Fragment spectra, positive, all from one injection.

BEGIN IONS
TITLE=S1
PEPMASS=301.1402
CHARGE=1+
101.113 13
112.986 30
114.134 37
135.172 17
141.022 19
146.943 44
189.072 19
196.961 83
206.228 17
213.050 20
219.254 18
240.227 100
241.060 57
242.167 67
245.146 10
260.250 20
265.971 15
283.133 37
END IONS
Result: Best ion formula, uncertain: C16H22NaO4+. This scan alone may not settle the call. Much of the strong signal is not assigned to this ion. tR 29.9 min.

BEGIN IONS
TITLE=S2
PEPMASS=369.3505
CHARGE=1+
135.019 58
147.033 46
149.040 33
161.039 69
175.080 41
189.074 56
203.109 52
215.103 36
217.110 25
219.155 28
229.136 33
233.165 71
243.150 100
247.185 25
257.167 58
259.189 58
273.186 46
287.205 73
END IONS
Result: Composition C27H45+; not identified further. This scan alone may not settle the call. Much of the strong signal is not assigned to this ion. tR 29.8 min.

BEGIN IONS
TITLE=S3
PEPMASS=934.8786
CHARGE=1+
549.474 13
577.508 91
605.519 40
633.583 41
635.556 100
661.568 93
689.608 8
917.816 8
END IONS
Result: Best ion formula, uncertain: C59H116NO6+. tR 29.9 min.

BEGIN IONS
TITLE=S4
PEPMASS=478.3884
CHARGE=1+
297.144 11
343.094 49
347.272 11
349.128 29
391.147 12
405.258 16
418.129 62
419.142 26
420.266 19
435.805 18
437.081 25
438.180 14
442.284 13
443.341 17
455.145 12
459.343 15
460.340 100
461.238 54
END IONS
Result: Best ion formula, uncertain: C29H52NO4+. This scan alone may not settle the call. Much of the strong signal is not assigned to this ion. tR 30.5 min.

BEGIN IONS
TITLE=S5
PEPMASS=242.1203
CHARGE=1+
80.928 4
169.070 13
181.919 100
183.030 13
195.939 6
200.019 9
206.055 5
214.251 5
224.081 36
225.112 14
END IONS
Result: Best ion formula, uncertain: C12H20NO2S+. This scan alone may not settle the call. Much of the strong signal is not assigned to this ion. tR 30.4 min.

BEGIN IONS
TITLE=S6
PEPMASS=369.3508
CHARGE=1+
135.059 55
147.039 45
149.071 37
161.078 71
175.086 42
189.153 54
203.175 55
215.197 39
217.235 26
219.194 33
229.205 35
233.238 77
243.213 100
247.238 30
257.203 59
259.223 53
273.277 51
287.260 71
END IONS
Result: Composition C27H45+; not identified further. This scan alone may not settle the call. Much of the strong signal is not assigned to this ion. tR 29.5 min.

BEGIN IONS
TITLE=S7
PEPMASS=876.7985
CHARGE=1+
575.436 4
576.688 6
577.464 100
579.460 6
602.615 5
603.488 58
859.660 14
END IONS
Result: Best ion formula, uncertain: C55H106NO6+. This scan alone may not settle the call. Much of the strong signal is not assigned to this ion. tR 29.8 min.

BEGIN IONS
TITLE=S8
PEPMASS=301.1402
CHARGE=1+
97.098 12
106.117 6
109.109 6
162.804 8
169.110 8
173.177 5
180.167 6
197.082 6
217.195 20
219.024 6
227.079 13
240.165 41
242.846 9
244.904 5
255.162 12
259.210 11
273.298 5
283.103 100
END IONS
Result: Best ion formula, uncertain: C16H22NaO4+. This scan alone may not settle the call. Much of the strong signal is not assigned to this ion. tR 29.8 min.

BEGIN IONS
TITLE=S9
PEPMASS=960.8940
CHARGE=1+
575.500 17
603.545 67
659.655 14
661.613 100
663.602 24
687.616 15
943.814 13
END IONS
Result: Composition C61H118NO6+; not identified further. This scan alone may not settle the call. (p = 0.97). tR 29.9 min.
Peak assignments: m/z 661.613 C43H81O4+; m/z 687.616 C44H81NO4+•

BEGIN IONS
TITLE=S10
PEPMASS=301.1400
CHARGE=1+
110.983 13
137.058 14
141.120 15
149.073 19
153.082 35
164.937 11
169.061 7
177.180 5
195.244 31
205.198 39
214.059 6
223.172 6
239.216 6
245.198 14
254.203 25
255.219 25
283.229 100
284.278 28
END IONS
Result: Best ion formula, uncertain: C16H22NaO4+. This scan alone may not settle the call. Much of the strong signal is not assigned to this ion. tR 30.2 min.

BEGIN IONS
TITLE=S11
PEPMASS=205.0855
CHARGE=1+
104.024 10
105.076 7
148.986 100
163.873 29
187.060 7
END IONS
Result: Best ion formula, uncertain: C12H13O3+. This scan alone may not settle the call. Much of the strong signal is not assigned to this ion. tR 30.1 min.

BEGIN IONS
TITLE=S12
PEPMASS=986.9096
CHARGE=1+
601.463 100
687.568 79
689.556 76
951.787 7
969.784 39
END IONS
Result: Best ion formula, uncertain: C63H120NO6+. Much of the strong signal is not assigned to this ion. tR 29.9 min.

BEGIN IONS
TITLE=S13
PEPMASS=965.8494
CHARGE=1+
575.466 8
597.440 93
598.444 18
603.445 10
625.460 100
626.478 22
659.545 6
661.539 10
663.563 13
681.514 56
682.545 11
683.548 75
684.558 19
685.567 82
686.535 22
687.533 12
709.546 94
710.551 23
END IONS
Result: Composition C61H114NaO6+; not identified further. This scan alone may not settle the call. Much of the strong signal is not assigned to this ion. tR 30.0 min.

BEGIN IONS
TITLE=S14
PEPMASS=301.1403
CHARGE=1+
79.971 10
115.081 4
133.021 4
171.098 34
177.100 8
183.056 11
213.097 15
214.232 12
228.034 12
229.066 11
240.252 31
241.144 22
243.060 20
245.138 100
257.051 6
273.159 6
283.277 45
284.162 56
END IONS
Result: Best ion formula, uncertain: C16H22NaO4+. This scan alone may not settle the call. Much of the strong signal is not assigned to this ion. tR 30.6 min.

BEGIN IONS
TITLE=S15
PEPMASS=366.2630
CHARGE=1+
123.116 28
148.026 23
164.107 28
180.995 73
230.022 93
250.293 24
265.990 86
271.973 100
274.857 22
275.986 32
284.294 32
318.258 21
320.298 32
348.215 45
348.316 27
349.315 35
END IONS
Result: Best ion formula, uncertain: C21H36NO4+. This scan alone may not settle the call. tR 30.4 min.

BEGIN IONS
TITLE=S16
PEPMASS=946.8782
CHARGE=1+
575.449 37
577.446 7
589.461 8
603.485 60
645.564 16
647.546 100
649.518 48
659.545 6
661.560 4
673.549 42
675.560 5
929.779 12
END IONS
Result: Best ion formula, uncertain: C60H116NO6+. Much of the strong signal is not assigned to this ion. tR 29.5 min.

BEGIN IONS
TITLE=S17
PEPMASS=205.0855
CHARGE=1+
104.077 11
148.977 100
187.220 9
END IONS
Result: Best ion formula, uncertain: C12H13O3+. This scan alone may not settle the call. Much of the strong signal is not assigned to this ion. tR 29.5 min.

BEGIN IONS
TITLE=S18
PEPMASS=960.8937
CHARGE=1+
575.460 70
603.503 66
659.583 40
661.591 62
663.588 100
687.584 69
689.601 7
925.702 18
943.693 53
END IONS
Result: Best ion formula, uncertain: C61H118NO6+. This scan alone may not settle the call. Much of the strong signal is not assigned to this ion. tR 30.0 min.

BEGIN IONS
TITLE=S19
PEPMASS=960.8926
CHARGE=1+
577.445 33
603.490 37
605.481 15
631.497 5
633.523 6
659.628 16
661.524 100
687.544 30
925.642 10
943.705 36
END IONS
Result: Best ion formula, uncertain: C61H118NO6+. Much of the strong signal is not assigned to this ion. tR 29.7 min.

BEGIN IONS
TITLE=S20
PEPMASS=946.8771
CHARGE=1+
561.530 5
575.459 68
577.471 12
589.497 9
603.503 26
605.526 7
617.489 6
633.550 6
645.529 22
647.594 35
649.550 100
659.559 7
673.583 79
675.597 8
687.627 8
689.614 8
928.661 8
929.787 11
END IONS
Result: Best ion formula, uncertain: C60H116NO6+. Much of the strong signal is not assigned to this ion. tR 29.7 min.

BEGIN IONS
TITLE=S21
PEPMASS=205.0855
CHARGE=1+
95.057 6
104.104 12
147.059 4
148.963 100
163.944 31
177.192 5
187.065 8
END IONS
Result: Best ion formula, uncertain: C12H13O3+. This scan alone may not settle the call. Much of the strong signal is not assigned to this ion. tR 30.4 min.

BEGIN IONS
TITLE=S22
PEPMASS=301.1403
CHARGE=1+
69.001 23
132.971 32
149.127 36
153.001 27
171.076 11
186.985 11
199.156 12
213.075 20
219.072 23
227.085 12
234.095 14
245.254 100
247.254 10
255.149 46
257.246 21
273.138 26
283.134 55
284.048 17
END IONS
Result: Best ion formula, uncertain: C16H22NaO4+. This scan alone may not settle the call. Much of the strong signal is not assigned to this ion. tR 29.6 min.

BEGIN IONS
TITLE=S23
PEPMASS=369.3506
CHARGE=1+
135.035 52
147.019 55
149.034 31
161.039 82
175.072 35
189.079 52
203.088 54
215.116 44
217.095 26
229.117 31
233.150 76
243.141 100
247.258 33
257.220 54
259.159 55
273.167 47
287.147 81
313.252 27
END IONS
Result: Composition C27H45+; not identified further. This scan alone may not settle the call. Much of the strong signal is not assigned to this ion. tR 30.0 min.

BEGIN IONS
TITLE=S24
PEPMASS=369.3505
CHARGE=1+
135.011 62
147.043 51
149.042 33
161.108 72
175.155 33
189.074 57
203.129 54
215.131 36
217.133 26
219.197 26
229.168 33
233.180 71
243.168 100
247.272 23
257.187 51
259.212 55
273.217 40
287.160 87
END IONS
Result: Composition C27H45+; not identified further. This scan alone may not settle the call. Much of the strong signal is not assigned to this ion. tR 30.1 min.

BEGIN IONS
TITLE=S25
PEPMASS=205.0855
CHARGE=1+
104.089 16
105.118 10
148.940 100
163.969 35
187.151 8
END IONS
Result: Composition C12H13O3+; not identified further. This scan alone may not settle the call. Much of the strong signal is not assigned to this ion. tR 29.9 min.

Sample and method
Source: Homo sapiens
MS platform: LTQ Velos ETD
Clinical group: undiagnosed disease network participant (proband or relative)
Method: LC-MS/MS lipidomics, positive mode
Material: blood plasma
Dataset: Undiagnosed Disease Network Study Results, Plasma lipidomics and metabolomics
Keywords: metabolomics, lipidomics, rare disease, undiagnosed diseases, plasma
